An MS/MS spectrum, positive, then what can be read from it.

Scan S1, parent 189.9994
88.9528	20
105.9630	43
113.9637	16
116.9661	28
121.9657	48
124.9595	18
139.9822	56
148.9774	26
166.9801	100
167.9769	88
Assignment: Likely inorganic or metal-containing ion. Estimated probability 0.80. Eluted at 7.9 min.

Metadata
Sample origin: Homo sapiens
MS platform: Q Exactive
Time: day 2
Extract: ethanol-water (9:1)
Method: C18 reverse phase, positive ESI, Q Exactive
Material: arm skin swab
Accession: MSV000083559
